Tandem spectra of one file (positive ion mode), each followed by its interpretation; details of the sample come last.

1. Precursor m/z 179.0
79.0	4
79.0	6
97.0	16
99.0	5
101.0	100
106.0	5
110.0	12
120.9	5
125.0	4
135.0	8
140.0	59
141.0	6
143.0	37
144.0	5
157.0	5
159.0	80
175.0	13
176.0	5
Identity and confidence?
Ion formula probably C4H12NaO2S2+. This ion alone may not settle the call. Eluted at 0.6 min.

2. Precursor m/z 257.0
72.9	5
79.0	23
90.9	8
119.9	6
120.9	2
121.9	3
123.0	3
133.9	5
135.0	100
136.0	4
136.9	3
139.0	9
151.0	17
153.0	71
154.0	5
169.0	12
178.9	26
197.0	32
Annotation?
Likely inorganic or metal-containing ion. (p = 0.80). Eluted at 0.6 min.

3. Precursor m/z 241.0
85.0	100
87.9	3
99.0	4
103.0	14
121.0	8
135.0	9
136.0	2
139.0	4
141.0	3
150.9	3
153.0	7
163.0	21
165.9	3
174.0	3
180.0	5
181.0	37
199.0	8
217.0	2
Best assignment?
Likely inorganic or metal-containing ion. (p = 0.80). Eluted at 0.6 min.

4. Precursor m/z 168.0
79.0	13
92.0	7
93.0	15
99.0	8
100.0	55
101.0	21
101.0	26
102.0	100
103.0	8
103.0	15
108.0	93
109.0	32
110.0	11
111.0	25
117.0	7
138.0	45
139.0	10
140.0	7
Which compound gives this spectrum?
Probably not a sample metabolite as such: magnesium adduct ion, MgC5H8N2OS+. (p = 0.67). Eluted at 0.6 min.

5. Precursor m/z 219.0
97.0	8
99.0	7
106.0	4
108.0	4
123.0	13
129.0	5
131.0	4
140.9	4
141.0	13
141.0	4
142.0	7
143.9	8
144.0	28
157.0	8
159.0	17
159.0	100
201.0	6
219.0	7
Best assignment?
Likely inorganic or metal-containing ion. This scan alone may not settle the call. (p = 0.67). Eluted at 0.7 min.

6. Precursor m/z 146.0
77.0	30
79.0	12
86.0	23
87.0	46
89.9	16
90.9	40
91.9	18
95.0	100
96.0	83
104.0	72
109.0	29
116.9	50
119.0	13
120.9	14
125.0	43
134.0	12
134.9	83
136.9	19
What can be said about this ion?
Likely inorganic or metal-containing ion. This scan alone may not settle the call. (p = 0.74). Eluted at 0.8 min.

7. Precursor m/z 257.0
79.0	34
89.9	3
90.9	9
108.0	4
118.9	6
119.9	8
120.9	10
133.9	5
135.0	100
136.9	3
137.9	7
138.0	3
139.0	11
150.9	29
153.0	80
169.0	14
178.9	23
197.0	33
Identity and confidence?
Likely inorganic or metal-containing ion. (p = 0.80). Eluted at 1.1 min.

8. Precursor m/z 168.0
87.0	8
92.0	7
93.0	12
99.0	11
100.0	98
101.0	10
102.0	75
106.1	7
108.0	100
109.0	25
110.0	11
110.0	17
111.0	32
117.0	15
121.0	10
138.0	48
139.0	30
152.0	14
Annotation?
Probably not a sample metabolite as such: magnesium adduct ion, MgC5H8N2OS+. (p = 0.67). Eluted at 1.2 min.

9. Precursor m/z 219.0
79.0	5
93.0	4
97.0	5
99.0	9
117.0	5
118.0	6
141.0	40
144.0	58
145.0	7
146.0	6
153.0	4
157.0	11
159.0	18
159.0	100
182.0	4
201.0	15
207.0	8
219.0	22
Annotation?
Likely inorganic or metal-containing ion. This scan alone may not settle the call. (p = 0.68). Eluted at 1.2 min.

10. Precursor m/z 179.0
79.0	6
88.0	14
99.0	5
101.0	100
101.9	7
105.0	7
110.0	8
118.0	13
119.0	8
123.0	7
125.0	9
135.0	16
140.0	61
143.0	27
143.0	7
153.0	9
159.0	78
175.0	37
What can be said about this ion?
Ion formula probably C4H12NaO2S2+. This scan alone may not settle the call. Eluted at 1.3 min.

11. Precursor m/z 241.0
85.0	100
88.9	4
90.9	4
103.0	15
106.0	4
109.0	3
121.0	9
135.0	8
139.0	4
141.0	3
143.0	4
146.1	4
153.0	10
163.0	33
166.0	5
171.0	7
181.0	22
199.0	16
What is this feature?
Likely inorganic or metal-containing ion. (p = 0.80). Eluted at 1.4 min.

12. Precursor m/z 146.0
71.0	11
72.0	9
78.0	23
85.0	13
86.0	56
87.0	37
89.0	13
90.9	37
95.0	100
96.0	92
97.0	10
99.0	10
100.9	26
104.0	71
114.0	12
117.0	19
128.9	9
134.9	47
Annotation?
Likely inorganic or metal-containing ion. This scan alone may not settle the call. (p = 0.59). Eluted at 1.8 min.

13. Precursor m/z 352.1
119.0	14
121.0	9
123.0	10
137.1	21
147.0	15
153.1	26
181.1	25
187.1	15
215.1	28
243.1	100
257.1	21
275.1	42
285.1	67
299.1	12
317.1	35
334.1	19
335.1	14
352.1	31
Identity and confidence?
Likely formula C17H18O7 ([M+NH4]+, ion C17H22NO7+). (p = 0.80). Eluted at 1.8 min.
Candidates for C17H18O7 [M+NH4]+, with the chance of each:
- 20% pterolinus D, COC1=CC(=O)C2(C(C)C(O)c3ccc(OC)c(O)c3)OC2C1=O
- 80% something else

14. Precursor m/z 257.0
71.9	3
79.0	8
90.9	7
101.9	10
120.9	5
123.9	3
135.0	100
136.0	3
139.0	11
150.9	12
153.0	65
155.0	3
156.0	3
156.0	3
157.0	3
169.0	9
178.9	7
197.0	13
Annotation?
Likely inorganic or metal-containing ion. (p = 0.80). Eluted at 1.8 min.

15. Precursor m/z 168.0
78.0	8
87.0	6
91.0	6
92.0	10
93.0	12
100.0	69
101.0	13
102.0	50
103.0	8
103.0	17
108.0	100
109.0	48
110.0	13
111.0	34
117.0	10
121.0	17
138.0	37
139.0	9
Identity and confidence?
Probably not a sample metabolite as such: magnesium adduct ion, MgC5H8N2OS+. (p = 0.67). Eluted at 2.0 min.

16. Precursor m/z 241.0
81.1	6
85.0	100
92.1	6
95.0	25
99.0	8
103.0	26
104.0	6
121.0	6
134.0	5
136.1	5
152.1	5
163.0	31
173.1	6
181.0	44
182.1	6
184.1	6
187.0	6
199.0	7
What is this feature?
Likely inorganic or metal-containing ion. This scan alone may not settle the call. (p = 0.71). Eluted at 2.1 min.

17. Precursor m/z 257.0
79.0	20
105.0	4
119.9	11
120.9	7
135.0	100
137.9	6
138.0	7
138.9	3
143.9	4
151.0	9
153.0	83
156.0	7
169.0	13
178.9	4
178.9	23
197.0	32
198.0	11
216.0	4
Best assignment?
Likely inorganic or metal-containing ion. (p = 0.80). Eluted at 2.2 min.

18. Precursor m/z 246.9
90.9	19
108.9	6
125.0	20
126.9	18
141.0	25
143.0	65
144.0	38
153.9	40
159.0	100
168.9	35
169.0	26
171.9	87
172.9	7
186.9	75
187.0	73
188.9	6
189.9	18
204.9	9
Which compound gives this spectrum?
Likely inorganic or metal-containing ion. This scan alone may not settle the call. (p = 0.78). Eluted at 2.4 min.

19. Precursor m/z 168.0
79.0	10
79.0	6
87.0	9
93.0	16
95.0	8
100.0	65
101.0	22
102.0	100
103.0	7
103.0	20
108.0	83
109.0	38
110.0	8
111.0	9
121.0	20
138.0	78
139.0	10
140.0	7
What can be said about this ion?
Probably not a sample metabolite as such: magnesium adduct ion, MgC5H8N2OS+. (p = 0.67). Eluted at 2.4 min.

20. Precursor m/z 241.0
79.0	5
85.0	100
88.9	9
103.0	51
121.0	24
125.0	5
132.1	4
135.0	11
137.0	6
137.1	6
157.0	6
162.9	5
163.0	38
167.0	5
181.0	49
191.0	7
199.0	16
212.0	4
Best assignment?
Likely inorganic or metal-containing ion. This scan alone may not settle the call. (p = 0.76). Eluted at 2.7 min.

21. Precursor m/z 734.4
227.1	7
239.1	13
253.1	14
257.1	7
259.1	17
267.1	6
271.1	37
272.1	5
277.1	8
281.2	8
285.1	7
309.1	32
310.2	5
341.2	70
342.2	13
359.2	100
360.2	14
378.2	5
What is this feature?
Ion formula probably C42H56NO10+. This ion alone may not settle the call. (p = 0.62). Eluted at 3.2 min.

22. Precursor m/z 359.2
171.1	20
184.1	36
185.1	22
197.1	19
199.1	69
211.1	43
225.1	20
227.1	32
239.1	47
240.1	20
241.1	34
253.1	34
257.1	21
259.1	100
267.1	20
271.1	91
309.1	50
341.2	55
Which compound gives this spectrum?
Likely Myricanol, COc1c2cc(c(O)c1OC)CCCCC(O)CCc1ccc(O)c-2c1 or a close isomer (C21H26O5, [M+H]+). Likely class: Diarylheptanoids. (p = 0.72). Eluted at 3.3 min.
Candidates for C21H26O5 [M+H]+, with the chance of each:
- 30% Myricanol, COc1c2cc(c(O)c1OC)CCCCC(O)CCc1ccc(O)c-2c1
- 15% COc1c2cc(c(O)c1OC)-c1cc(ccc1O)CCC(O)CCCC2
- 3% COc1c2cc(c(OC)c1O)-c1cc(ccc1O)CCC(O)CCCC2
- 52% something else

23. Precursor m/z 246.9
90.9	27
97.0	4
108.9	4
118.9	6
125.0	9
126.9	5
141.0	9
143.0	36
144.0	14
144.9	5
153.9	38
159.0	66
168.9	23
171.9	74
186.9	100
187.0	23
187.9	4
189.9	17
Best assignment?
Likely inorganic or metal-containing ion. This scan alone may not settle the call. (p = 0.78). Eluted at 3.4 min.

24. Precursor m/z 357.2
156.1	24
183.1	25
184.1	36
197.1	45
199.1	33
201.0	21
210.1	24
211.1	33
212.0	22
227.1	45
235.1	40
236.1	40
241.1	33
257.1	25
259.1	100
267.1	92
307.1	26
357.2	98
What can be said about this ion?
Ion formula probably C21H25O5+. (p = 0.78). Eluted at 3.5 min.

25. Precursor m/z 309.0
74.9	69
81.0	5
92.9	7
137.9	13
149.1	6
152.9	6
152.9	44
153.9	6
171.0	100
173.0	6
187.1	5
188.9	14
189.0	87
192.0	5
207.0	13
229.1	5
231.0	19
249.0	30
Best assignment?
Likely inorganic or metal-containing ion. (p = 0.80). Eluted at 3.7 min.

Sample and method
Acquired on: Maxis II HD Bruker q-TOF
Run type: standard
Title: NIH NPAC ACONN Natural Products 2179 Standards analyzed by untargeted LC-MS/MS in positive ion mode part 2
